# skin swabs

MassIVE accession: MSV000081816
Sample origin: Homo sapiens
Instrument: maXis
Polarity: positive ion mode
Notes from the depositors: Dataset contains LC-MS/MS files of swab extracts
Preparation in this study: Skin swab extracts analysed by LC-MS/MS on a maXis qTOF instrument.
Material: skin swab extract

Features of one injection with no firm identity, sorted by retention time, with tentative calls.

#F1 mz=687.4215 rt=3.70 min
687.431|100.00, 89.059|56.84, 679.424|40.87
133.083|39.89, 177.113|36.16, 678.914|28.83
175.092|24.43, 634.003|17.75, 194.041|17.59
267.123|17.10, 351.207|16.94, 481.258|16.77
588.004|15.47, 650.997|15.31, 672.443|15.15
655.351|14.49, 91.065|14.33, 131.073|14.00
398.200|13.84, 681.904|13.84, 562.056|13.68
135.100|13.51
By mass alone: 135.100 C6H15O3+, 89.059 C4H9O2+. Possible markers: 89.059 (polyethylene glycol unit). No formula scored well. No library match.

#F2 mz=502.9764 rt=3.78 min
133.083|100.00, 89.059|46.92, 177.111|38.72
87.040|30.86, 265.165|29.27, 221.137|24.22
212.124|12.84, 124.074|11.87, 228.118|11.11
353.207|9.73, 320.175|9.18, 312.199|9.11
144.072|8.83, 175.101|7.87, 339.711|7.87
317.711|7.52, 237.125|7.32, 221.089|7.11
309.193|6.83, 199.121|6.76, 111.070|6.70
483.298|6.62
By mass alone: 89.059 C4H9O2+. Possible markers: 89.059 (polyethylene glycol unit). Ranked ion formulas (unconfirmed): C15H21BrKN4O4S2+ (72% of fragment height). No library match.

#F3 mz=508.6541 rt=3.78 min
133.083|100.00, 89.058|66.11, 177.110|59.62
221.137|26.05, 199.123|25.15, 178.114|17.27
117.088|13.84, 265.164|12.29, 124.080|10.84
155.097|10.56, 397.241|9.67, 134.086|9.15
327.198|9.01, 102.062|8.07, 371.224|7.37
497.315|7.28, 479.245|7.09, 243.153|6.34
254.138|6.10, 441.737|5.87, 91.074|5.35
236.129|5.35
By mass alone: 91.074 C4H11O2+, 89.058 C4H9O2+. Possible markers: 89.058 (polyethylene glycol unit). No formula scored well. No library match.

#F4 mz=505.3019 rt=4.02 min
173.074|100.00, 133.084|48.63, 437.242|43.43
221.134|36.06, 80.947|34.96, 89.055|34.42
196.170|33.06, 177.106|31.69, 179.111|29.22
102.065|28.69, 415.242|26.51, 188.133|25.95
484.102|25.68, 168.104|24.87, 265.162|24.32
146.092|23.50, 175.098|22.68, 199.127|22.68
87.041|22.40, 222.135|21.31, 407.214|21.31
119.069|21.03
Precursor loses C5H8 to 437.242. By mass alone: 119.069 C5H11O3+. No formula scored well. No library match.

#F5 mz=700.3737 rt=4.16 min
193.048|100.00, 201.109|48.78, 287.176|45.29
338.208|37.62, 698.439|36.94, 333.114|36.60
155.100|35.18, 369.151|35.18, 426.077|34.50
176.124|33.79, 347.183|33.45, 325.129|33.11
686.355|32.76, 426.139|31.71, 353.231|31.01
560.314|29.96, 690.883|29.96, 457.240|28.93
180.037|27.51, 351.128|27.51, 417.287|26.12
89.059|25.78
Ranked ion formulas (unconfirmed): C42H49F3N3O3+ (90% of fragment height). The first would be C42H48F3N3O3 as [M+H]+. Under C42H49F3N3O3+: main product ions: 686.355 C41H47F3N3O3+, 176.124 C9H16F2N+, 155.100 C5H13F2N2O+. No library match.

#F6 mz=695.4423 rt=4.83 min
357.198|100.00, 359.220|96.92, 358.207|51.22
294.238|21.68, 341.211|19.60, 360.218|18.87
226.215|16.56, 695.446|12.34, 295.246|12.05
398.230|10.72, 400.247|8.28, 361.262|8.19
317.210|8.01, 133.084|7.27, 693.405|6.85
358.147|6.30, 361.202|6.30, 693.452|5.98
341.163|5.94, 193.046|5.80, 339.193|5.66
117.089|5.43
Ion formula probably C40H64NaO8+. This scan alone may not settle the call. Estimated probability 0.84.
Annotated peaks: m/z 193.046 C8H10NaO4+ | m/z 341.163 C17H25O7+ | m/z 361.262 C19H37O6+ | m/z 695.446 C40H64NaO8+ precursor

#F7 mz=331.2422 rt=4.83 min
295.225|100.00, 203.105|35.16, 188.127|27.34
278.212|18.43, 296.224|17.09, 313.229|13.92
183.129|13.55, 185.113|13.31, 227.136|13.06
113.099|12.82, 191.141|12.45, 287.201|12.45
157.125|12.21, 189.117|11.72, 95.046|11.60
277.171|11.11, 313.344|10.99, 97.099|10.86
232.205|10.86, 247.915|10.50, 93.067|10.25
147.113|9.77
Precursor loses H2O to 313.229. By mass alone: 97.099 C7H13+. No formula scored well. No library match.

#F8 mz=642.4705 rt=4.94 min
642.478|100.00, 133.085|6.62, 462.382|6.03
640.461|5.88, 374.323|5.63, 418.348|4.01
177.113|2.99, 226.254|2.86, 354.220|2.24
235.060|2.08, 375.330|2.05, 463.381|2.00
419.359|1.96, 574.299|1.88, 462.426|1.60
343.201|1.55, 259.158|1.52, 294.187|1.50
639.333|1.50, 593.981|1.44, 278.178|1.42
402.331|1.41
Ranked ion formulas (unconfirmed): C39H64NO6+ (85% of fragment height). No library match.

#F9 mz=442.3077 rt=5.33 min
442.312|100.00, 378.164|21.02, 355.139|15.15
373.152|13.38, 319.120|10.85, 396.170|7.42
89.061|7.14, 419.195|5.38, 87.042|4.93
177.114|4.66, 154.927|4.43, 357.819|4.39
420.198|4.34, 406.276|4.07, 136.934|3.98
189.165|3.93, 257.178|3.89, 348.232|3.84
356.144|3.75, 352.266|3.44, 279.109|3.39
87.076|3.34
Ion formula probably C22H45NNaO6+. Another ion of the same compound would help confirm this.

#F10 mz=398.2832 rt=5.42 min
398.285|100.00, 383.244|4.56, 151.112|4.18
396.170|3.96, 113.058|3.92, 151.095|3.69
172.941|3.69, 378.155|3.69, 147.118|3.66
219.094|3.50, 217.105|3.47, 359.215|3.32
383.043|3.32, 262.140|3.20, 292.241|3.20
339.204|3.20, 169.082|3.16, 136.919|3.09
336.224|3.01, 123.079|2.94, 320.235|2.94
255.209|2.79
The ion is C20H41NNaO5+. Another ion of the same compound would help confirm this.

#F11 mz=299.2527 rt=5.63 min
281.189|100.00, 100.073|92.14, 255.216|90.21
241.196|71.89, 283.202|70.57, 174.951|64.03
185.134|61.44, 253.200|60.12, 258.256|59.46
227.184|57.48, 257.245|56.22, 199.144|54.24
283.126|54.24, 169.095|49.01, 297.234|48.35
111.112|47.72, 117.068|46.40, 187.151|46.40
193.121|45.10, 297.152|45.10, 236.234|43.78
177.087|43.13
No formula scored well. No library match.

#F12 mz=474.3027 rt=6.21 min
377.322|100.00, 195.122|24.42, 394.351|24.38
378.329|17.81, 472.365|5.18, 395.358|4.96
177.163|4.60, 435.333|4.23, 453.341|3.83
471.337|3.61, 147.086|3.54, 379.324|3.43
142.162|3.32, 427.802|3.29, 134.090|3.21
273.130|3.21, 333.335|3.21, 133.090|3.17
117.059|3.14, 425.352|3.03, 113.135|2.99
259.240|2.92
Ranked ion formulas (unconfirmed): C28H44NO3S+ (64% of fragment height). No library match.

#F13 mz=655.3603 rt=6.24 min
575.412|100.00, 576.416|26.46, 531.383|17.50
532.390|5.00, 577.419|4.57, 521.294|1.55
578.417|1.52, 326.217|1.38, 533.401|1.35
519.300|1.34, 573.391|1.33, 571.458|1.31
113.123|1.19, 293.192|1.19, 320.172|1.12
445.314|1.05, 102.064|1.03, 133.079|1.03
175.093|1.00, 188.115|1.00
[M+Na]+ of C29H60O12S; a weak lead is CCCCCCCCCCCCCOCCOCCOCCOCCOCCOCCOCCOCCOS(=O)(=O)O or something close to it. Estimated probability 0.54.
Annotated peaks: m/z 531.383 C27H56NaO8+ | m/z 575.412 C29H60NaO9+ (SO3 lost)
Possible structures for C29H60O12S [M+Na]+ (probability): CCCCCCCCCCCCCOCCOCCOCCOCCOCCOCCOCCOCCOS(=O)(=O)O 0.54 | other 0.46

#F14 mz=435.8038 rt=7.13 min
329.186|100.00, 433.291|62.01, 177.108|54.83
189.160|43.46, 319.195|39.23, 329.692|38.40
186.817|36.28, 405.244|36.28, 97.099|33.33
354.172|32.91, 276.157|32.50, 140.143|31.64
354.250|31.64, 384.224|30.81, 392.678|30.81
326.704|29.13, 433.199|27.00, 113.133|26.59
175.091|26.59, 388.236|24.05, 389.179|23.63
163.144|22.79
By mass alone: 140.143 C9H18N+, 113.133 C8H17+. No formula scored well. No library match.

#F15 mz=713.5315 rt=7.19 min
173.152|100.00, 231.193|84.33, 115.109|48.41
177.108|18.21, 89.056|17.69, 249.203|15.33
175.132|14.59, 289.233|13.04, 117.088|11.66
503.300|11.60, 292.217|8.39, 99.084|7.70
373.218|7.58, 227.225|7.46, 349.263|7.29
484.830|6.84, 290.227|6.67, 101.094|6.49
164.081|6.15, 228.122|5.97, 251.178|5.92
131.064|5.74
C37H77O12+; most likely C37H76O12 as [M+H]+. No structure assigned. This scan alone may not settle the call. Estimated probability 0.73.
Annotated peaks: m/z 173.152 C10H21O2+ | m/z 175.132 C9H19O3+ | m/z 231.193 C13H27O3+ | m/z 251.178 C19H23+ | m/z 503.300 C22H47O12+
Possible structures for C37H76O12 [M+H]+ (probability): CCCCOCC(C)OCC(C)OCC(C)OCC(C)OCC(C)OCC(C)OCC(C)OCC(C)OCC(C)OCC(C)OCC(C)O 0.16 | CCCCOC(C)COC(C)COC(C)COC(C)COC(C)COC(C)COC(C)COC(C)COC(C)COC(C)COC(C)CO 0.11 | other 0.73

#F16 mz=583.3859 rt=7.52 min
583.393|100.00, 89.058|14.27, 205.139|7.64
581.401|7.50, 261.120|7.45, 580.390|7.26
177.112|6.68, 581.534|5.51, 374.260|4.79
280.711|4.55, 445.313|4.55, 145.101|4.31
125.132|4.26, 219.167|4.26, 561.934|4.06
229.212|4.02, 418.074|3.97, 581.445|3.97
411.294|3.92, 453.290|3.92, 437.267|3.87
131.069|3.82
By mass alone: 125.132 C9H17+, 89.058 C4H9O2+. Possible markers: 89.058 (polyethylene glycol unit). No formula scored well. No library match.

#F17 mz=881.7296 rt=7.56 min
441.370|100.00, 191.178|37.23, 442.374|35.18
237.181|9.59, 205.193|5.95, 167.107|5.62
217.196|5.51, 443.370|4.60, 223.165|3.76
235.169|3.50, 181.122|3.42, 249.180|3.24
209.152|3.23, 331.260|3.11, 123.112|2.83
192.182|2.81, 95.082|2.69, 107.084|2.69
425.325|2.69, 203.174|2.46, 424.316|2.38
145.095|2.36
Ion formula probably C60H97O4+. Estimated probability 0.88.
Annotated peaks: m/z 167.107 C10H15O2+ | m/z 191.178 C14H23+ | m/z 205.193 C15H25+ | m/z 217.196 C16H25+ | m/z 441.370 C30H49O2+ | m/z 443.370 C33H47+

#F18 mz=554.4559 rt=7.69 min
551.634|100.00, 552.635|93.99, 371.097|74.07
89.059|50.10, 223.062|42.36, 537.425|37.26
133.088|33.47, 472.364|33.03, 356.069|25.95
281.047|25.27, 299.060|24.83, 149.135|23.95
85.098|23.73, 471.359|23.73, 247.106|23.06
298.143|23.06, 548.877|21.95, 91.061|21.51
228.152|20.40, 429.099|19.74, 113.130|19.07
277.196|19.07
Precursor loses NH3 to 537.425. By mass alone: 89.059 C4H9O2+. Possible markers: 89.059 (polyethylene glycol unit). No formula scored well. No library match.

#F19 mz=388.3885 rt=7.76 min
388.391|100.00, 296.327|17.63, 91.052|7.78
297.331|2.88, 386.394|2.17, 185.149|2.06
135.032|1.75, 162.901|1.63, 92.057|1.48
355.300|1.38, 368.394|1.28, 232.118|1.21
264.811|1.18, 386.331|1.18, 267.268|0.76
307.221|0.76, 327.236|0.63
[M]+ of C27H50N; probably N-Benzyldimethylstearyl ammonium, CCCCCCCCCCCCCCCCCC[N+](C)(C)Cc1ccccc1 or a near isomer. This scan alone may not settle the call. Estimated probability 0.88.
Annotated peaks: m/z 91.052 C7H7+ | m/z 296.327 C20H42N+ (C7H8 lost) | m/z 388.391 C27H50N+ precursor
Possible structures for C27H50N [M]+ (probability): N-Benzyldimethylstearyl ammonium, CCCCCCCCCCCCCCCCCC[N+](C)(C)Cc1ccccc1 0.35 | benzyl-methyl-octyl-undecylazanium, CCCCCCCCCCC[N+](C)(CCCCCCCC)Cc1ccccc1 0.03 | other 0.62

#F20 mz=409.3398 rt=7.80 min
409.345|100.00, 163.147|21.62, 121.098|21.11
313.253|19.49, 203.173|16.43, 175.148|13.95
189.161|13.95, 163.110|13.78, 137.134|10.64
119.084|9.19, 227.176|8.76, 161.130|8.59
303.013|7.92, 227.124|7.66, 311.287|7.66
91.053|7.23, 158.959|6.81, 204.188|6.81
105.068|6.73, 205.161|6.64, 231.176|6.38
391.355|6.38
By mass alone: 137.134 C10H17+. Ranked ion formulas (unconfirmed): C24H45N2O3+ (75% of fragment height). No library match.

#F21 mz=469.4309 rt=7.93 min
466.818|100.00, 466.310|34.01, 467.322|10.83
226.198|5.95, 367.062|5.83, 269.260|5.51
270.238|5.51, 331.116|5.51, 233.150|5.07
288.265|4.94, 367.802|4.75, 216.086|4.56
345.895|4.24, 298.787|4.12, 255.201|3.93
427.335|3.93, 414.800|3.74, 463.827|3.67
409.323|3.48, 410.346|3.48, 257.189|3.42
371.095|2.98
Ion formula probably C28H57N2O3+. This scan alone may not settle the call. Much of the strong signal is not assigned to this ion.

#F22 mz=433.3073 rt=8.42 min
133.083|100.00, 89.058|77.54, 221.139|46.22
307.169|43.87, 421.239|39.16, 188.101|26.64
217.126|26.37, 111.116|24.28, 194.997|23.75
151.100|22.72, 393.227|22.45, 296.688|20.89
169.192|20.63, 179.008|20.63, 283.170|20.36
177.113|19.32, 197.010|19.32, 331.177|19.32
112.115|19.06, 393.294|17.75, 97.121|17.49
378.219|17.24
By mass alone: 111.116 C8H15+, 89.058 C4H9O2+. Possible markers: 89.058 (polyethylene glycol unit). No formula scored well. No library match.

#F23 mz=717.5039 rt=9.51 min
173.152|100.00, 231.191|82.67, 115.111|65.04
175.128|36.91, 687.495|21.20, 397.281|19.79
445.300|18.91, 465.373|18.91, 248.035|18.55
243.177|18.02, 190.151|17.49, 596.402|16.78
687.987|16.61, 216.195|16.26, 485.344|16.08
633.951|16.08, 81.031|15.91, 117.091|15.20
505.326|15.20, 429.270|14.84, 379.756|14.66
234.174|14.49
Precursor loses CH2O to 687.495. No formula scored well. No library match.
